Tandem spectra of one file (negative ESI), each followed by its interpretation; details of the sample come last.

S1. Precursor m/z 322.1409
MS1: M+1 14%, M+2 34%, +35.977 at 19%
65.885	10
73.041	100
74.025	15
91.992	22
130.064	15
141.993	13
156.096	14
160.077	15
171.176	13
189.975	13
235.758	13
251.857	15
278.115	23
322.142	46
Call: By mass alone: 74.025 C2H4NO2-, 73.041 C2H5N2O-. Formula candidates: C15H20N3O5-, score 0.26. It comes off at 595 s. Energy setting: 53.

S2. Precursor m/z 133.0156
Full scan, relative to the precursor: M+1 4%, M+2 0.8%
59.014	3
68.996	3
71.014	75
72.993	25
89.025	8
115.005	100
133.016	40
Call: Tentative composition C5HN4O-. A better scan would help confirm this. It comes off at 598 s. Energy setting: 53.

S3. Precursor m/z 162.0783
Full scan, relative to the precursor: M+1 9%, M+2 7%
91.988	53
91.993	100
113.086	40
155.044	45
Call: Tentative composition C7H8N5-. Some main peaks are unassigned, so the spectrum may be mixed. It comes off at 598 s. Energy setting: 53.

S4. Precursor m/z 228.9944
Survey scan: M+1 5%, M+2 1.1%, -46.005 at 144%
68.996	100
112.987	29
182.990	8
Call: Tentative composition C4H3F6O4-. It comes off at 601 s. Energy setting: 53.
Annotated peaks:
  182.990 C3HF6O2-
  68.996 CF3-

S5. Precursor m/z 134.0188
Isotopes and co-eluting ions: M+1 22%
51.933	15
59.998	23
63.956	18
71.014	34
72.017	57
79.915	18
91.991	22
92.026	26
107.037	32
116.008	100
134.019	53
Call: Tentative composition C5HN4O-. The selected precursor is its M+1 isotope peak. It comes off at 601 s. Energy setting: 53.

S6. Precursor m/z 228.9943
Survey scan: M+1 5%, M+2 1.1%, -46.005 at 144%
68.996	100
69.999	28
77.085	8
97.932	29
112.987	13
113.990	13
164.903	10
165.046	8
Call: Composition C4H3F6O4-; not identified further. A better scan would help confirm this. It comes off at 602 s. Energy setting: 53.
Annotated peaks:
  68.996 CF3-

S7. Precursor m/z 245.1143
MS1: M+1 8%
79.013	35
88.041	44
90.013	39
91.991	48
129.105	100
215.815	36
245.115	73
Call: Composition C10H17N2O5-; not identified further. A better scan would help confirm this. It comes off at 604 s. Energy setting: 53.

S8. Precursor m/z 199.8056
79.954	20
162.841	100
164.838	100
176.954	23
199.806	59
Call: Likely inorganic or metal-containing ion. A better scan would help confirm this. It comes off at 607 s. Energy setting: 53.

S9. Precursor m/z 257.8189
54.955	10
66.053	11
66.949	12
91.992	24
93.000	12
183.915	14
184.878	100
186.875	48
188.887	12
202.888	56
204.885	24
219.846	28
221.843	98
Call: Likely inorganic or metal-containing ion. It comes off at 608 s. Energy setting: 53.

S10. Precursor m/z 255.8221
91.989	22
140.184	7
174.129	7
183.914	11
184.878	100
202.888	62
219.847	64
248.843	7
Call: Likely inorganic or metal-containing ion. It comes off at 608 s. Energy setting: 53.

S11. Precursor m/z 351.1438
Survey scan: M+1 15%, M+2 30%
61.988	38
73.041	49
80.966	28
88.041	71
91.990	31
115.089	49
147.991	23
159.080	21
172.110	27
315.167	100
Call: Tentative composition C13H24ClN4O5-. It comes off at 608 s. Energy setting: 53.
Annotated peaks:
  315.167 C13H23N4O5-
  172.110 C7H14N3O2-
  159.080 C9H9N3-•
  88.041 C3H6NO2-
  73.041 C2H5N2O-

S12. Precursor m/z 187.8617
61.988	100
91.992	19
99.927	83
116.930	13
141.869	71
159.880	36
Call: Likely inorganic or metal-containing ion. The spectrum may be mixed. It comes off at 608 s. Energy setting: 53.

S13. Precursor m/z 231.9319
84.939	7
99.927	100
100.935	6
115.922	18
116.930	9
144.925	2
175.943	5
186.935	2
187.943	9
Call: Likely inorganic or metal-containing ion. It comes off at 610 s. Energy setting: 53.

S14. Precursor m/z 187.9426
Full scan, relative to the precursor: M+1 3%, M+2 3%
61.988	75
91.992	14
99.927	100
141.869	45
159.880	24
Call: Likely inorganic or metal-containing ion. It comes off at 611 s. Energy setting: 53.

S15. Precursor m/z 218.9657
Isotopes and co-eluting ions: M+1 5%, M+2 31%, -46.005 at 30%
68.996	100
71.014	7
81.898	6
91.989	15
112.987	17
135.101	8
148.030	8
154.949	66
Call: Tentative composition C3H2ClF6O2-. A better scan would help confirm this. It comes off at 611 s. Energy setting: 53.
Annotated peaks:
  68.996 CF3-

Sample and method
Organism or sample type: Mus musculus
Instrument: Thermo Q Exactive Orbitrap
Study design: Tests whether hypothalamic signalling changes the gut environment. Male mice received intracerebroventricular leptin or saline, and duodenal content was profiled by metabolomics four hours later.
Dose: 3 µg per mouse
Time: 4 h after injection
Treatment: intracerebroventricular leptin
Material: duodenum intestinal content
Sample metadata: treatment group: Leptin
Title: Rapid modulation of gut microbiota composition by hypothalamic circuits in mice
